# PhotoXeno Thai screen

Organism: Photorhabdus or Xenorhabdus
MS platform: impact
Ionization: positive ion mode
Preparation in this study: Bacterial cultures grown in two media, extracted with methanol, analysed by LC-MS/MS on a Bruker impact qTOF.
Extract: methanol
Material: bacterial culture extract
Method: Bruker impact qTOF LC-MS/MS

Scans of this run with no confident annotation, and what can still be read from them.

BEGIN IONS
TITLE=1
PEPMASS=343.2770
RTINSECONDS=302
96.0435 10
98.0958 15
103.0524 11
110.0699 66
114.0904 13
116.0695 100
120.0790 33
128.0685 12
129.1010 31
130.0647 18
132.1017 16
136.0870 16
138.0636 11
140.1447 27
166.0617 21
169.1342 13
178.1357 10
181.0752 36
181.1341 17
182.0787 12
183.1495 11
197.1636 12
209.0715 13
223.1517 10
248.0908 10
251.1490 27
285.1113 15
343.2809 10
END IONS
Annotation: Tentative composition C16H35N6O2+. A better scan would help confirm this. (p = 0.71).
Fragment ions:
96.0435 C5H6NO+
98.0958 C6H12N+
103.0524 C8H7+
110.0699 C5H8N3+
114.0904 C6H12NO+
116.0695 C5H10NO2+
129.1010 C6H13N2O+
130.0647 C9H8N+
132.1017 C6H14NO2+
136.0870 C7H10N3+
166.0617 C7H8N3O2+
169.1342 C9H17N2O+
181.0752 C12H9N2+
181.1341 C10H17N2O+
183.1495 C10H19N2O+
197.1636 C11H21N2O+
343.2809 C16H35N6O2+ (precursor)

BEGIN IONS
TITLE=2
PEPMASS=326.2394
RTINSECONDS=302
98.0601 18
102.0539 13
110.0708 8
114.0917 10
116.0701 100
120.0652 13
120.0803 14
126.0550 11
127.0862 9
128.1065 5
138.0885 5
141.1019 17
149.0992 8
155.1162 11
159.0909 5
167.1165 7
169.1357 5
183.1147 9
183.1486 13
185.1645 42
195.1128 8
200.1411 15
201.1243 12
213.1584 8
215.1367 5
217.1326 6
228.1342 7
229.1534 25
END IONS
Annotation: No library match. Candidate ion formulas, none certain: C17H32N3O3+ (96% of fragment height). Low-mass fragments fit 116.0701 C5H10NO2+, 102.0539 C4H8NO2+.

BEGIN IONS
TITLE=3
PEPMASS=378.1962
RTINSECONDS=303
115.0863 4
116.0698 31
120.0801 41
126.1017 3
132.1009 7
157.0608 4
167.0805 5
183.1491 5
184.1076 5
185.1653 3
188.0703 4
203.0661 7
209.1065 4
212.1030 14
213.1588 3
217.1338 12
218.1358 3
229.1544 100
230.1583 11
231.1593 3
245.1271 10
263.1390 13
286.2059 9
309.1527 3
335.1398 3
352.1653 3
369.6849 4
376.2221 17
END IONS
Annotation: Tentative composition C19H28N3O5+. A better scan would help confirm this. (p = 0.76).
Fragment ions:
115.0863 C5H11N2O+
116.0698 C5H10NO2+
132.1009 C6H14NO2+
167.0805 C8H11N2O2+
183.1491 C10H19N2O+
184.1076 C8H14N3O2+
188.0703 C11H10NO2+
203.0661 C7H11N2O5+
212.1030 C9H14N3O3+
217.1338 C13H17N2O+
229.1544 C11H21N2O3+
245.1271 C14H17N2O2+
263.1390 C14H19N2O3+

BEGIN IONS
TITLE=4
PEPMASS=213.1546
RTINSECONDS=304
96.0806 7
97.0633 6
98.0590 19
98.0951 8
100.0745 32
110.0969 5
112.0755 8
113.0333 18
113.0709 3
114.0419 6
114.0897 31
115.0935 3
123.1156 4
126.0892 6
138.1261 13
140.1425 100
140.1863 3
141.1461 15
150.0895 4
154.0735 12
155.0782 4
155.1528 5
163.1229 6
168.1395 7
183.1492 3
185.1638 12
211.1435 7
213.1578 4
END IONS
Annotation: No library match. Formula: undetermined. Low-mass fragments fit 140.1425 C9H18N+.

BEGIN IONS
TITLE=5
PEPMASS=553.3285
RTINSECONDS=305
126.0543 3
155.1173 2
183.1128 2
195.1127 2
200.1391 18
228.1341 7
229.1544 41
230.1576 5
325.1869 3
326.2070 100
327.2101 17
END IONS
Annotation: Tentatively CCC(C)C(NC(=O)C(N)CC(N)=O)C(=O)N1CCCC1C(=O)N1CCCC1C(=O)NC(CC(C)C)C(=O)O or a related isomer (C26H44N6O7, [M+H]+). Likely class: Polypeptides. (p = 0.52).
Possible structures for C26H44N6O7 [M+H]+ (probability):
30% CCC(C)C(NC(=O)C(N)CC(N)=O)C(=O)N1CCCC1C(=O)N1CCCC1C(=O)NC(CC(C)C)C(=O)O
10% CCC(C)C(NC(=O)C1CCCN1C(=O)C1CCCN1C(=O)C(NC(=O)C(N)CC(N)=O)C(C)CC)C(=O)O (in silico)
60% not listed
Fragment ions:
200.1391 C9H18N3O2+
228.1341 C10H18N3O3+
229.1544 C11H21N2O3+

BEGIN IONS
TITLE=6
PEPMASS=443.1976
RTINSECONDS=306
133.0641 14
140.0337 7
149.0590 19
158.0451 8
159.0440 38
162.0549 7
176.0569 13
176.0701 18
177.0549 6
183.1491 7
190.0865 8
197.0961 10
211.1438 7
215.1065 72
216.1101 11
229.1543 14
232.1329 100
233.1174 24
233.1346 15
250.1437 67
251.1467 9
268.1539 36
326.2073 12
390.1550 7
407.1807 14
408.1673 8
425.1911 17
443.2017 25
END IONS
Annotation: Likely Amicoumacin B, CC(C)CC(NC(=O)C(O)C(O)C(N)CC(=O)O)C(O)Cc1cccc(O)c1C(=O)O (C20H30N2O9, [M+H]+). Likely class: Carboxylic acids and derivatives. (p = 0.74).
Possible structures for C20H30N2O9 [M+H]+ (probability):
74% Amicoumacin B, CC(C)CC(NC(=O)C(O)C(O)C(N)CC(=O)O)C(O)Cc1cccc(O)c1C(=O)O
26% not listed
Fragment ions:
133.0641 C9H9O+
140.0337 C6H6NO3+
149.0590 C9H9O2+
158.0451 C6H8NO4+
159.0440 C10H7O2+
162.0549 C9H8NO2+
176.0701 C10H10NO2+
177.0549 C10H9O3+
183.1491 C10H19N2O+
190.0865 C11H12NO2+
197.0961 C14H13O+
211.1438 C11H19N2O2+
215.1065 C14H15O2+
229.1543 C11H21N2O3+
232.1329 C14H18NO2+
233.1174 C14H17O3+
250.1437 C14H20NO3+
268.1539 C14H22NO4+ (*NC(CC(C)C)C(O)Cc1cccc(O)c1C(=O)O)
390.1550 C20H24NO7+ (loss of 2 H2O + NH3)
407.1807 C20H27N2O7+ (loss of 2 H2O)
408.1673 C20H26NO8+ (loss of H2O + NH3)
425.1911 C20H29N2O8+ (loss of H2O)
443.2017 C20H31N2O9+ (precursor)

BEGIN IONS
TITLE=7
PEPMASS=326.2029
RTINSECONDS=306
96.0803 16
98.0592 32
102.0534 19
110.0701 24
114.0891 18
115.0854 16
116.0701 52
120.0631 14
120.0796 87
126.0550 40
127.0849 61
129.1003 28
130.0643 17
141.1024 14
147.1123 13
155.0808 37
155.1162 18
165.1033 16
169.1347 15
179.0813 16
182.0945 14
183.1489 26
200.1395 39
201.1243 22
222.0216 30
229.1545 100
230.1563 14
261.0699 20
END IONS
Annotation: Tentative composition C16H28N3O4+. A better scan would help confirm this. (p = 0.69).
Fragment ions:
96.0803 C6H10N+
98.0592 C5H8NO+
102.0534 C4H8NO2+
110.0701 C5H8N3+
114.0891 C6H12NO+
115.0854 C5H11N2O+
116.0701 C5H10NO2+
120.0631 C4H10NO3+
126.0550 C6H8NO2+
127.0849 C6H11N2O+
129.1003 C6H13N2O+
130.0643 C9H8N+
141.1024 C7H13N2O+
147.1123 C6H15N2O2+
155.0808 C7H11N2O2+
155.1162 C8H15N2O+
179.0813 C9H11N2O2+
182.0945 C13H12N+
183.1489 C10H19N2O+
229.1545 C11H21N2O3+ (loss of C5H7NO)

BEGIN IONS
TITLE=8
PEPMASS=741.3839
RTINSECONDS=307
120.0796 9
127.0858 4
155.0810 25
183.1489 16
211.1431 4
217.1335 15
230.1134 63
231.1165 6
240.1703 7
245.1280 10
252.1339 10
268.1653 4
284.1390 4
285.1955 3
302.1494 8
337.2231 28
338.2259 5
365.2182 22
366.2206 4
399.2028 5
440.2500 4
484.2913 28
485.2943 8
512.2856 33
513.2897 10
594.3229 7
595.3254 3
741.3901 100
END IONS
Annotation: Tentatively CCC(C)C(NC(=O)C1CCCN1C(=O)CNC(=O)C1CCCN1C(=O)C(N)Cc1ccccc1)C(=O)N1CCCC1C(=O)NC(CC(N)=O)C(=O)O or a related isomer (C36H52N8O9, [M+H]+). (p = 0.54).
Possible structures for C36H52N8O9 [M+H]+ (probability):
54% CCC(C)C(NC(=O)C1CCCN1C(=O)CNC(=O)C1CCCN1C(=O)C(N)Cc1ccccc1)C(=O)N1CCCC1C(=O)NC(CC(N)=O)C(=O)O
3% CC(C)CC(NC(=O)C1CCCN1C(=O)CNC(=O)C1CCCN1C(=O)C(N)Cc1ccccc1)C(=O)N1CCCC1C(=O)NC(CC(N)=O)C(=O)O (in silico)
43% not listed
Fragment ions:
127.0858 C6H11N2O+
155.0810 C7H11N2O2+
183.1489 C10H19N2O+
211.1431 C11H19N2O2+
217.1335 C13H17N2O+
240.1703 C12H22N3O2+
741.3901 C36H53N8O9+ (precursor)

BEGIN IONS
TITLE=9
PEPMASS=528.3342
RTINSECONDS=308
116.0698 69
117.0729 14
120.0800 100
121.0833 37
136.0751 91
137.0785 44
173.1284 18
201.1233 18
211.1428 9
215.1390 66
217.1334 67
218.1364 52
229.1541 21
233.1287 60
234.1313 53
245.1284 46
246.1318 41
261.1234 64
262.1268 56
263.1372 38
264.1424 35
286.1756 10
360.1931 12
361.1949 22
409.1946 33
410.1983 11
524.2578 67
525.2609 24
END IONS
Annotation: Ion C25H46N5O7+, likely [M+H]+ of C25H45N5O7; structure open. A better scan would help confirm this. (p = 0.72).
Fragment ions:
116.0698 C5H10NO2+
136.0751 C8H10NO+
173.1284 C8H17N2O2+
201.1233 C9H17N2O3+
211.1428 C11H19N2O2+
215.1390 C10H19N2O3+
217.1334 C13H17N2O+
229.1541 C11H21N2O3+
263.1372 C14H19N2O3+
361.1949 C16H29N2O7+

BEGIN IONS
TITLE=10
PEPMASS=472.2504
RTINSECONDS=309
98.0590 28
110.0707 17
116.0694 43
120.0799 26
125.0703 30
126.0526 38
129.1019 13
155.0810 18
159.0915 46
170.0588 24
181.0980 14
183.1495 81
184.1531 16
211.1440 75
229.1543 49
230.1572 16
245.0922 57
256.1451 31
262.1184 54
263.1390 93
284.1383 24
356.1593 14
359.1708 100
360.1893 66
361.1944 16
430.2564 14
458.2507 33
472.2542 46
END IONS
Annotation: Ion C24H34N5O5+, likely [M+H]+ of C24H33N5O5; structure open. (p = 0.81).
Fragment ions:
98.0590 C5H8NO+
110.0707 C5H8N3+
116.0694 C5H10NO2+
125.0703 C6H9N2O+
129.1019 C6H13N2O+
155.0810 C7H11N2O2+
159.0915 C10H11N2+
170.0588 C11H8NO+
183.1495 C10H19N2O+
211.1440 C11H19N2O2+
229.1543 C11H21N2O3+
256.1451 C15H18N3O+
356.1593 C19H22N3O4+
360.1893 C19H26N3O4+
472.2542 C24H34N5O5+ (precursor)

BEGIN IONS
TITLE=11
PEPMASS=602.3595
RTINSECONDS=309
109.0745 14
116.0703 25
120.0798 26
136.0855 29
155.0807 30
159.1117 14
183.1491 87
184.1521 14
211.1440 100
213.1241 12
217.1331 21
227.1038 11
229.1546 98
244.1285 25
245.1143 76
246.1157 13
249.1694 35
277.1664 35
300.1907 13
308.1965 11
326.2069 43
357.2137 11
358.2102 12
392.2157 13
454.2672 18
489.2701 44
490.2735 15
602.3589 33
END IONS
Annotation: Ion C30H48N7O6+, likely [M+H]+ of C30H47N7O6; structure open. Likely class: Polypeptides. A better scan would help confirm this. (p = 0.84).
Fragment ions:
109.0745 C6H9N2+
116.0703 C5H10NO2+
136.0855 C7H10N3+
155.0807 C7H11N2O2+
159.1117 C7H15N2O2+
183.1491 C10H19N2O+
211.1440 C11H19N2O2+
217.1331 C13H17N2O+
489.2701 C25H37N4O6+
602.3589 C30H48N7O6+ (precursor)

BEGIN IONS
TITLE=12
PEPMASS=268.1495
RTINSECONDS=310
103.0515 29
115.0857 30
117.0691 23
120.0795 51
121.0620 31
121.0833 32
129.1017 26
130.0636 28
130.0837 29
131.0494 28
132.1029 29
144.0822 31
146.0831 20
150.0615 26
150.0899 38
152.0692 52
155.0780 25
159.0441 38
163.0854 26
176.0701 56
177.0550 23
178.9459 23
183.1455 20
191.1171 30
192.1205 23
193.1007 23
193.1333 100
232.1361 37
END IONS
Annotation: Tentative composition C14H22NO4+. A better scan would help confirm this. Much of the strong signal is not assigned to this ion.

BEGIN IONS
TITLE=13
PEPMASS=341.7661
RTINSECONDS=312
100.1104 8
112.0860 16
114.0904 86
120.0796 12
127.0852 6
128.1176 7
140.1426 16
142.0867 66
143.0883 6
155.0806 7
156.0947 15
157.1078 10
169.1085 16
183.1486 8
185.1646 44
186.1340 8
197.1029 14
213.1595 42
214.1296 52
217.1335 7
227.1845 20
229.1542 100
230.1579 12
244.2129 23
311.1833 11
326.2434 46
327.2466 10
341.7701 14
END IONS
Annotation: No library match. Formula: undetermined. Low-mass fragments fit 140.1426 C9H18N+, 100.1104 C6H14N+.

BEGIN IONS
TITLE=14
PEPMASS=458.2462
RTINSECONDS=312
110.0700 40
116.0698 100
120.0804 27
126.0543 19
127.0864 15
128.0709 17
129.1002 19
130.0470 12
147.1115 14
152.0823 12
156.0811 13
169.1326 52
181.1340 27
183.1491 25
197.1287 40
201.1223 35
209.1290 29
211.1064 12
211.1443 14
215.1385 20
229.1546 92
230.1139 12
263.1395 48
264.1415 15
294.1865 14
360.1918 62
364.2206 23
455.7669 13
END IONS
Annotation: Tentative composition C22H32N7O4+. A better scan would help confirm this. (p = 0.69).
Fragment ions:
110.0700 C5H8N3+
116.0698 C5H10NO2+
126.0543 C6H8NO2+
127.0864 C6H11N2O+
128.0709 C6H10NO2+
147.1115 C6H15N2O2+
156.0811 C11H10N+
169.1326 C9H17N2O+
181.1340 C10H17N2O+
183.1491 C10H19N2O+
197.1287 C10H17N2O2+
201.1223 C9H17N2O3+
211.1064 C10H15N2O3+
211.1443 C11H19N2O2+
215.1385 C10H19N2O3+
229.1546 C11H21N2O3+

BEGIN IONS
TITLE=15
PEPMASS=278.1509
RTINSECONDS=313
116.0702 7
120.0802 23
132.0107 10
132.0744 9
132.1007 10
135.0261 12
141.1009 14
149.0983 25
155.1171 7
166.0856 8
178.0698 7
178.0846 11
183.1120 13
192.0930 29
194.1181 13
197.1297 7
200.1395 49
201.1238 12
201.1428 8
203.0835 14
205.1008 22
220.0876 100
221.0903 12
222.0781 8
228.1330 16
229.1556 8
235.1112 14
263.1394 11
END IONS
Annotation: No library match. Candidate ion formulas, none certain: C11H24N3O3S+ (92% of fragment height). Low-mass fragments fit 116.0702 C5H10NO2+.

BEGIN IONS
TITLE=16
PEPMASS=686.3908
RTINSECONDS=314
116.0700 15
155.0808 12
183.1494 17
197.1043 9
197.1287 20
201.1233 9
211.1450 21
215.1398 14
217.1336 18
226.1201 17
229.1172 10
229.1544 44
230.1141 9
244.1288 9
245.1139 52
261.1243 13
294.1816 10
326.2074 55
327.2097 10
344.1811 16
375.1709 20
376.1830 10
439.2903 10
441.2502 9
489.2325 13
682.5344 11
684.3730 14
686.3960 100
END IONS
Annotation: Tentative composition C33H52N9O7+. A better scan would help confirm this. (p = 0.58).
Possible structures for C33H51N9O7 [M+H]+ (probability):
33% CCC(C)C(NC(=O)C1CCCN1C(=O)C(Cc1ccccc1)NC(=O)C1CCCN1C(=O)CNC(=O)C(N)CCCNC(=N)N)C(=O)O
67% not listed
Fragment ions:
116.0700 C5H10NO2+
155.0808 C7H11N2O2+
183.1494 C10H19N2O+
197.1287 C10H17N2O2+
201.1233 C9H17N2O3+
217.1336 C13H17N2O+
226.1201 C15H16NO+
229.1544 C11H21N2O3+
489.2325 C24H33N4O7+
686.3960 C33H52N9O7+ (precursor)

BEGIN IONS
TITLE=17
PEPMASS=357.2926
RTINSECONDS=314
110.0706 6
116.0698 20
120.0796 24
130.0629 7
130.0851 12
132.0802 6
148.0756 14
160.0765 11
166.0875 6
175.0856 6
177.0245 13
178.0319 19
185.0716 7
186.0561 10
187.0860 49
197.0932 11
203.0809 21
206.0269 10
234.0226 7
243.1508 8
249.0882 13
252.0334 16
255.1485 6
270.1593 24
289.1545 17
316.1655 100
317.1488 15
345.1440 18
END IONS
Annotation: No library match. Formula: undetermined. Low-mass fragments fit 116.0698 C5H10NO2+.

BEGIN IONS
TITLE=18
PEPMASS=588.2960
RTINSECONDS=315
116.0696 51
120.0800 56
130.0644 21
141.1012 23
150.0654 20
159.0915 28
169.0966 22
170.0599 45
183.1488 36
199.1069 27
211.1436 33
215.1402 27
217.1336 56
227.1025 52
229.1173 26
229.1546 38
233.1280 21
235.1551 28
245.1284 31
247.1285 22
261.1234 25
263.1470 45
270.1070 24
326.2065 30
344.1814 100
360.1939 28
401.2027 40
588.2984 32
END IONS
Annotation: Ion C29H42N5O8+, likely [M+H]+ of C29H41N5O8; structure open. Likely class: Polypeptides. A better scan would help confirm this. (p = 0.88).
Possible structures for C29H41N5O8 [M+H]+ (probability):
14% CC(C)C(NC(=O)C(CCC(=O)O)NC(=O)C1CCCN1C(=O)C(Cc1ccccc1)NC(=O)C1CCCN1)C(=O)O (in silico)
86% not listed
Fragment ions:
116.0696 C5H10NO2+
130.0644 C9H8N+
141.1012 C7H13N2O+
150.0654 C7H8N3O+
159.0915 C10H11N2+
169.0966 C8H13N2O2+
170.0599 C11H8NO+
183.1488 C10H19N2O+
199.1069 C9H15N2O3+
211.1436 C11H19N2O2+
217.1336 C13H17N2O+
227.1025 C10H15N2O4+
229.1173 C10H17N2O4+
233.1280 C13H17N2O2+
270.1070 C11H16N3O5+
588.2984 C29H42N5O8+ (precursor)

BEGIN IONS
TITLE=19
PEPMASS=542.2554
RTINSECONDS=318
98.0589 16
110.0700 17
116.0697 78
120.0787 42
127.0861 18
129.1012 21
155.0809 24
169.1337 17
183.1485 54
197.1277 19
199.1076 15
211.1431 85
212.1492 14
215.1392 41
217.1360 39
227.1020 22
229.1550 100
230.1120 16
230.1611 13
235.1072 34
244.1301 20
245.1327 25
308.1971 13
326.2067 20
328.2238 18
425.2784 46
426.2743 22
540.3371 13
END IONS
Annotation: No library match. Formula: undetermined. Low-mass fragments fit 116.0697 C5H10NO2+.
